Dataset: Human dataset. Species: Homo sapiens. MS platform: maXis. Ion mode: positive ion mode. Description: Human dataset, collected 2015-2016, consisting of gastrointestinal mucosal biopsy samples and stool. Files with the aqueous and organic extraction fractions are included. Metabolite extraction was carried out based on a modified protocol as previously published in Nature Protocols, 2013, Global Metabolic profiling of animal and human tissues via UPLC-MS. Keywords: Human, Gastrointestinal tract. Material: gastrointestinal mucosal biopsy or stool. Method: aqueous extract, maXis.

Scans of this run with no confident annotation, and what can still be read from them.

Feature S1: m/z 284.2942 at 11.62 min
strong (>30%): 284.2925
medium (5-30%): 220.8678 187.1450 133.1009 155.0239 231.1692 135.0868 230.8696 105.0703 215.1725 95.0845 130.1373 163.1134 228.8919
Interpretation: Best ion formula, uncertain: C18H38NO+.

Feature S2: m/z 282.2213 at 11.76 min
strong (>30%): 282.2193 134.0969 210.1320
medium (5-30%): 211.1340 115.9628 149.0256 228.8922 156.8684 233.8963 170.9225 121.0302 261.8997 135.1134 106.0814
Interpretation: Best ion formula, uncertain: C20H28N+.

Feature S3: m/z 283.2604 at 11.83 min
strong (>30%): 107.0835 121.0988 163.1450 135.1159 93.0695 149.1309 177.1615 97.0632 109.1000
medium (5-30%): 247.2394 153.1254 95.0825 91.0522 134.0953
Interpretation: Precursor loses 2 H2O to 247.2394. Likely formula C18H34O2 ([M+H]+, ion C18H35O2+). Much of the strong signal is not assigned to this ion.

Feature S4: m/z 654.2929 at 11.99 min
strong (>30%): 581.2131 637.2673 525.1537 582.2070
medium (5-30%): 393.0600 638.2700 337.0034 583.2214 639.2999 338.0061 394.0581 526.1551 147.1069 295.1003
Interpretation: Precursor loses NH3 to 637.2673. Ranked ion formulas (unconfirmed): C35H45ClN3O7+, score 0.09.

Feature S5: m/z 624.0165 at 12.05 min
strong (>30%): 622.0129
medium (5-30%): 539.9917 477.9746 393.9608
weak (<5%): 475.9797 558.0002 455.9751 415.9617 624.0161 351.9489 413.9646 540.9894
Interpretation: Likely inorganic or metal-containing ion. Confidence 0.80.

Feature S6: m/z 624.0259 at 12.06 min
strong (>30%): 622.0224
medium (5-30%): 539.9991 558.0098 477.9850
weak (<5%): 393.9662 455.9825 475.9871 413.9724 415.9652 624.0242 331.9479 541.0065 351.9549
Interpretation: Likely inorganic or metal-containing ion. A better scan would help confirm this. Confidence 0.69.

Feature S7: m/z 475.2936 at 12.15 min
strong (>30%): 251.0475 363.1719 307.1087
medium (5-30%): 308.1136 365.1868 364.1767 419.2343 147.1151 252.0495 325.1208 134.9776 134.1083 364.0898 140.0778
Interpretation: Best ion formula, uncertain: C28H44O4P+. A better scan would help confirm this.

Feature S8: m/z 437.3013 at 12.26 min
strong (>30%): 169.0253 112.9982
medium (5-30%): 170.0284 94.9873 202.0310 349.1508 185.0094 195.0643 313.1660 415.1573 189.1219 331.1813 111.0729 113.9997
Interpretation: Best ion formula, uncertain: C22H46O6P+.

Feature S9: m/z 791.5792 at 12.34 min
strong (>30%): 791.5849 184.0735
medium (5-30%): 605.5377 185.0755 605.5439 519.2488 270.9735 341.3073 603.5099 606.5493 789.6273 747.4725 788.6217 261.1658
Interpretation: A weak lead: PC O-38:6;O, C46H82NO8P, [M+H-H2O]+. What was isolated is the M+1 isotope of that ion. Confidence 0.61.

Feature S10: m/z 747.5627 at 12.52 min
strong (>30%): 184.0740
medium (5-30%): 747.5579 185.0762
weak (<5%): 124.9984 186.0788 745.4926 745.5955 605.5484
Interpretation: Best ion formula, uncertain: C40H80N2O8P+.

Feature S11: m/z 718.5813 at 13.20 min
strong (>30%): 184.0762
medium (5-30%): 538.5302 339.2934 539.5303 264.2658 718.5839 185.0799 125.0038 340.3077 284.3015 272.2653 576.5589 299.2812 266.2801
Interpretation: A weak lead: SM 34:2;O2, C39H77N2O6P, [M+NH4]+. Confidence 0.56.

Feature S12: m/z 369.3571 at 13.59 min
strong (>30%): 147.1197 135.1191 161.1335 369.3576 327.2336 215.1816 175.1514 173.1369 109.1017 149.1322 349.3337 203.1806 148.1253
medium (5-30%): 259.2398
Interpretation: Low-mass fragments fit 149.1322 C11H17+, 109.1017 C8H13+.

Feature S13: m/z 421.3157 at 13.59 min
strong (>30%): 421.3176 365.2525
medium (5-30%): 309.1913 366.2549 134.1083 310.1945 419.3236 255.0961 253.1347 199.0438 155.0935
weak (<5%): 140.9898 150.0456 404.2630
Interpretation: Precursor loses C4H8 to 365.2525.

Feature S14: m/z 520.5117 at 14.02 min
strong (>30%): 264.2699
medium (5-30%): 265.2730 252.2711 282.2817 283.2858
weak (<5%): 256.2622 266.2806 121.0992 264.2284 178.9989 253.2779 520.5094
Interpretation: Best ion formula, uncertain: C34H66NO2+. This ion alone may not settle the call. Confidence 0.72.

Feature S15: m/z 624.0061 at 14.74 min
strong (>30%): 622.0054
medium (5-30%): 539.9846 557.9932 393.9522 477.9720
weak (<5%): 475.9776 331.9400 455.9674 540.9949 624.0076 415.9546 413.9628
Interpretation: Likely inorganic or metal-containing ion. Confidence 0.80.

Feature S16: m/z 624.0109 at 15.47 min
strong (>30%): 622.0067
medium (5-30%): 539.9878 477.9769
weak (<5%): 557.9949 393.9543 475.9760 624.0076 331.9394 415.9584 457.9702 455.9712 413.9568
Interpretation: Likely inorganic or metal-containing ion. Confidence 0.80.

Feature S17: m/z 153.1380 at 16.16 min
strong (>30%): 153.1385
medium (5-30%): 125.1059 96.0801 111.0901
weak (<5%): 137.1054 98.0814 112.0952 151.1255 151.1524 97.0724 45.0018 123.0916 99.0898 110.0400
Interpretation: Precursor loses C2H4 to 125.1059, C3H6 to 111.0901. The ion is C9H17N2+.

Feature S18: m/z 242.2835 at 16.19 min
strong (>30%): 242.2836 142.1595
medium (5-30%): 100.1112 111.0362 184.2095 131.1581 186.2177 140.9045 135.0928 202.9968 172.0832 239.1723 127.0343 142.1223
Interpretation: Tentatively Tetrabutylammonium, CCCC[N+](CCCC)(CCCC)CCCC (C16H36N, [M]+).

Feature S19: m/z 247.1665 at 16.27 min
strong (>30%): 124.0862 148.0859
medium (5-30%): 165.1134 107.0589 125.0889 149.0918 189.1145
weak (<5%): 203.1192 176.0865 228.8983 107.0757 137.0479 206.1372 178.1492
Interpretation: Best ion formula, uncertain: C16H23O2+. A better scan would help confirm this. Much of the strong signal is not assigned to this ion.

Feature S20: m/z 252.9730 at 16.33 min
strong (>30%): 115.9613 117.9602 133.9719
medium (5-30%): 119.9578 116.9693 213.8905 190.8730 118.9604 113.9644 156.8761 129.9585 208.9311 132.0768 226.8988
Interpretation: Likely inorganic or metal-containing ion. Confidence 0.80.

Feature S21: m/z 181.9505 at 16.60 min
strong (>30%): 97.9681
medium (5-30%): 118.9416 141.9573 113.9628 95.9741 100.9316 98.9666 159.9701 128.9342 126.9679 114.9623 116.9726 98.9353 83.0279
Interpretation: Likely inorganic or metal-containing ion. Confidence 0.80.
